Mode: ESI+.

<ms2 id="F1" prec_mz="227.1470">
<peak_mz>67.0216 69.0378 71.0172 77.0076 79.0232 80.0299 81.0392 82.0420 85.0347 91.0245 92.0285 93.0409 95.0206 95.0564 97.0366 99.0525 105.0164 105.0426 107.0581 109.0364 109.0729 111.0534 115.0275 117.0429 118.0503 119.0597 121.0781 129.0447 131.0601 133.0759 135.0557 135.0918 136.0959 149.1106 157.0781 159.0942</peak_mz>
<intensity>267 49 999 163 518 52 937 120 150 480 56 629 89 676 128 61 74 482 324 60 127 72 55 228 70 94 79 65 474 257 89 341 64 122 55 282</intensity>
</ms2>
Not annotated. RT 251 s.

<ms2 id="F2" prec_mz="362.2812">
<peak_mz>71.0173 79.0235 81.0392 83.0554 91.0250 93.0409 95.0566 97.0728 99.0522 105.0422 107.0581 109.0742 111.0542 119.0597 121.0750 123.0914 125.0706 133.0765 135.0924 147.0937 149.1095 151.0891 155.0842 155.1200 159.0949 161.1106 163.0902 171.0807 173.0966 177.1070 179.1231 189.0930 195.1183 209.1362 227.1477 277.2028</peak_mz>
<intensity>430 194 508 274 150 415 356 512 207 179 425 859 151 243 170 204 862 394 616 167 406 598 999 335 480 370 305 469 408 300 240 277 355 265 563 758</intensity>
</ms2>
Small ions: 133.0765 C8H9N2+, 123.0914 C7H11N2+, 119.0597 C7H7N2+. RT 254 s.

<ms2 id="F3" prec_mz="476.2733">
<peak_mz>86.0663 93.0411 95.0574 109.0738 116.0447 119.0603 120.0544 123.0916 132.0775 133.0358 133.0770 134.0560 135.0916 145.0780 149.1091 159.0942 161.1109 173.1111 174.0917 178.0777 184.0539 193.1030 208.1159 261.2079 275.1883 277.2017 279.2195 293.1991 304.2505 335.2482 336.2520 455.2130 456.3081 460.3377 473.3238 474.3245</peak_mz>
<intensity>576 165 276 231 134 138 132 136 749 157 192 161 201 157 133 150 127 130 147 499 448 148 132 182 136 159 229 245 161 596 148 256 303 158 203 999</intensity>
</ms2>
Small ions: 135.0916 C8H11N2+, 123.0916 C7H11N2+, 119.0603 C7H7N2+. RT 256 s.

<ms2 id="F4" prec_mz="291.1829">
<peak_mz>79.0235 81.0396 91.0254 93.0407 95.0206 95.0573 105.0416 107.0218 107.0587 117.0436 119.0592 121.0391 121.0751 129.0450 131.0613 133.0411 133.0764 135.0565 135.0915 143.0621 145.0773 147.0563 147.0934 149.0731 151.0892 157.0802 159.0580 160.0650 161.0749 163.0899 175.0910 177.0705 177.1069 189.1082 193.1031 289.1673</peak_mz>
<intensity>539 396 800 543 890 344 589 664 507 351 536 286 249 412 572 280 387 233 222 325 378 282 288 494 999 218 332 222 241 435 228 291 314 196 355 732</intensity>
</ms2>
Small ions: 135.0915 C8H11N2+, 133.0764 C8H9N2+, 129.0450 C8H5N2+. RT 257 s.

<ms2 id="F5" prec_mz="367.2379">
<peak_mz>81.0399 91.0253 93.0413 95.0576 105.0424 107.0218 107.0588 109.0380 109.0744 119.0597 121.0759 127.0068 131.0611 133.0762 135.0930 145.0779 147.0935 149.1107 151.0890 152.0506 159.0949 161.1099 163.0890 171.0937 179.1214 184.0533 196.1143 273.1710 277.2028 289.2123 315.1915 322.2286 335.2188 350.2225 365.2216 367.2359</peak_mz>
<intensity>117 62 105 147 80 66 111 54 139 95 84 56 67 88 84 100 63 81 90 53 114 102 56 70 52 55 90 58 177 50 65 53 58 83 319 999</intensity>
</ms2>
Small ions: 133.0762 C8H9N2+, 121.0759 C7H9N2+, 119.0597 C7H7N2+. RT 260 s.

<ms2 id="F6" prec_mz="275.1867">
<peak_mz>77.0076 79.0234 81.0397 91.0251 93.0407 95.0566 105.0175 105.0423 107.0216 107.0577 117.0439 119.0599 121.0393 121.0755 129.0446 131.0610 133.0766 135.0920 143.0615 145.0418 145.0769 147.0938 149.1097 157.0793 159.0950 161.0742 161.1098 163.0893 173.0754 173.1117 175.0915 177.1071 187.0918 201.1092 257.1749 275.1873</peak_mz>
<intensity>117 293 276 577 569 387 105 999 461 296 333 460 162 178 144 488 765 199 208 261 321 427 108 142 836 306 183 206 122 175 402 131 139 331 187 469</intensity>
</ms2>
Losses from the precursor: H2O to 257.1749. Small ions: 135.0920 C8H11N2+, 129.0446 C8H5N2+, 121.0755 C7H9N2+, 119.0599 C7H7N2+, 117.0439 C7H5N2+. RT 264 s.

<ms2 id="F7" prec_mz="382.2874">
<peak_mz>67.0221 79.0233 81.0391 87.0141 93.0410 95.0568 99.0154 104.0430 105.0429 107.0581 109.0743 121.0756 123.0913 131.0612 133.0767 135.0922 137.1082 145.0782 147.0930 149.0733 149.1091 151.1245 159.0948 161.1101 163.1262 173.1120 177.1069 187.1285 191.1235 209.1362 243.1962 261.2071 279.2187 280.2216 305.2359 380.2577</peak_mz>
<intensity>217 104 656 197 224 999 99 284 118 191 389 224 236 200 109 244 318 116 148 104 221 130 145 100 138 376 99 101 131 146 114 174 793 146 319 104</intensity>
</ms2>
Small ions: 137.1082 C8H13N2+, 123.0913 C7H11N2+, 121.0756 C7H9N2+. RT 265 s.

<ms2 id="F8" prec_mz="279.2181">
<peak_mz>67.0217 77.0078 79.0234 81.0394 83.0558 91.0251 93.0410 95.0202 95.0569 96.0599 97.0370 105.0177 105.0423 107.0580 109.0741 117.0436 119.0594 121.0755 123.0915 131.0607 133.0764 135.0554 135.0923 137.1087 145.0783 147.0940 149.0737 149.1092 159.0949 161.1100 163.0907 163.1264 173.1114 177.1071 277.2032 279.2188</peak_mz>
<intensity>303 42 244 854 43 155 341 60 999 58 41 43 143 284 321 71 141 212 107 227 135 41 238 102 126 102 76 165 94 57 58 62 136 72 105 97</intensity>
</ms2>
Small ions: 133.0764 C8H9N2+, 123.0915 C7H11N2+, 121.0755 C7H9N2+. RT 267 s.

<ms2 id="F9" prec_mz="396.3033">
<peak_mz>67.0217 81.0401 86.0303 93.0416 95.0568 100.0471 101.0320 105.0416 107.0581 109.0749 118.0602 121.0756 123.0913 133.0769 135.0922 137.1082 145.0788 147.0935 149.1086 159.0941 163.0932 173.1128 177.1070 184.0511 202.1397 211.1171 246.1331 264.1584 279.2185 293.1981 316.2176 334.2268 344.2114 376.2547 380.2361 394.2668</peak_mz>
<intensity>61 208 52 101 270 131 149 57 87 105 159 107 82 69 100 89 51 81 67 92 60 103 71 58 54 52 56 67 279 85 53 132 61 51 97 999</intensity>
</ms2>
Small ions: 137.1082 C8H13N2+, 123.0913 C7H11N2+, 121.0756 C7H9N2+. RT 272 s.

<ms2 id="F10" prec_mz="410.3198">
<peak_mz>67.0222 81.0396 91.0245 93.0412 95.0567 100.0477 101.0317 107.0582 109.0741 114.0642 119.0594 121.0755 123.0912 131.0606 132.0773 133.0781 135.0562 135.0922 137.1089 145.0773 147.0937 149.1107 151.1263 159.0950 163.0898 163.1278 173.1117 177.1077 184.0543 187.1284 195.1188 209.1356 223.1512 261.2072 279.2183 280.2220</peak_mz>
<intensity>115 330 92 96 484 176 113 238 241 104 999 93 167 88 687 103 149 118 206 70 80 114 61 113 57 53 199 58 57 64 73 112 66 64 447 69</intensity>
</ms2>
Small ions: 135.0922 C8H11N2+, 131.0606 C8H7N2+, 123.0912 C7H11N2+, 121.0755 C7H9N2+. RT 273 s.

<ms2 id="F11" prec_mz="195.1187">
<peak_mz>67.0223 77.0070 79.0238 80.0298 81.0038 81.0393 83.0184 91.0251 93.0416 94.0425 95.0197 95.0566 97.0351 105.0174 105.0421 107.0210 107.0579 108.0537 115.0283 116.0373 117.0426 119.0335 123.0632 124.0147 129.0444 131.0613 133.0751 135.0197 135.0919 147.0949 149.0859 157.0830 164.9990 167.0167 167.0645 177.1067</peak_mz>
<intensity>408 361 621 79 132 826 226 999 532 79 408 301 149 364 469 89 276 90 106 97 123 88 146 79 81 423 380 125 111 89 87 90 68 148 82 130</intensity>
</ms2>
Losses from the precursor: H2O to 177.1067. RT 278 s.

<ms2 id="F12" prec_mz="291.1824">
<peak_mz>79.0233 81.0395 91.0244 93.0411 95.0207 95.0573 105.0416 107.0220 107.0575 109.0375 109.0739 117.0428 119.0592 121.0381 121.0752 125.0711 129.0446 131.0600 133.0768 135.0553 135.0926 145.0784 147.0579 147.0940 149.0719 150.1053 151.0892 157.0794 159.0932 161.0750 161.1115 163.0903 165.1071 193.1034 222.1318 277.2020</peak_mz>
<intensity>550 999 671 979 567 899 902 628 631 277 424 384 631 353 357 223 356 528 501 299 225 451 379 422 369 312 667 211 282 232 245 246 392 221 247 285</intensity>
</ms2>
Small ions: 131.0600 C8H7N2+, 129.0446 C8H5N2+, 125.0711 C6H9N2O+, 121.0752 C7H9N2+. RT 279 s.

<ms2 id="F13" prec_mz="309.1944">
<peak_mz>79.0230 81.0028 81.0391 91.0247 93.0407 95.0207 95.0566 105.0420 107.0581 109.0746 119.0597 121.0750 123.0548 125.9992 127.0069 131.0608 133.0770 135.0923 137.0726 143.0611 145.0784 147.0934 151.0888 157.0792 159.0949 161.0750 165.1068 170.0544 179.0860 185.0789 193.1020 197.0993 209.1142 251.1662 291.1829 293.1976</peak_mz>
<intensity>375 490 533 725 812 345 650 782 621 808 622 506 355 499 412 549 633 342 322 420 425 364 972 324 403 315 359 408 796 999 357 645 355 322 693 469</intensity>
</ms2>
Losses from the precursor: H2O to 291.1829. Small ions: 131.0608 C8H7N2+, 119.0597 C7H7N2+. RT 282 s.

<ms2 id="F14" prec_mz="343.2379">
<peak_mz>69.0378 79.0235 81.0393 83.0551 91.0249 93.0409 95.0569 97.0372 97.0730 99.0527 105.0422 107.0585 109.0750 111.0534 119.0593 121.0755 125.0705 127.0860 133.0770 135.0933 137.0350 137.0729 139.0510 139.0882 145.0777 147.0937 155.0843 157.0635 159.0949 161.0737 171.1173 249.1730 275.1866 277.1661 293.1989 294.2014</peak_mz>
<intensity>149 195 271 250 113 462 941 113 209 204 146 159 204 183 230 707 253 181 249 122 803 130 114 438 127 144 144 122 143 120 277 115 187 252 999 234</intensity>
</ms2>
Small ions: 171.1173 C13H15+, 121.0755 C7H9N2+. RT 283 s.

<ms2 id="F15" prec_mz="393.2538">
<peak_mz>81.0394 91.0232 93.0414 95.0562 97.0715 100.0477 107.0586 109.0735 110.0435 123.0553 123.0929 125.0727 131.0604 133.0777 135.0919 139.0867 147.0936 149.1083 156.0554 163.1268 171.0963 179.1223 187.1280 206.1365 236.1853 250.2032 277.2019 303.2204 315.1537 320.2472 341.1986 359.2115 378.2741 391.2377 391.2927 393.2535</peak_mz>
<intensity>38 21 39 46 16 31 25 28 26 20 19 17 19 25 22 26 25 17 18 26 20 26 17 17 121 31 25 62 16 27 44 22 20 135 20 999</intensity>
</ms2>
Small ions: 156.0554 C9H6N3+, 139.0867 C7H11N2O+, 135.0919 C8H11N2+, 131.0604 C8H7N2+, 123.0553 C6H7N2O+. RT 289 s.

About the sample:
Study organism: Several mushrooms species
Mass spectrometer: impact HD
Sample: material: mushroom fruiting body tissue; setting: wild collected, mushroom festival, rural; extract: methanol
Dataset: Mount Pisgah Mushrooms 2019 Samples
Tags: Mushrooms, Mount Pisgah
MassIVE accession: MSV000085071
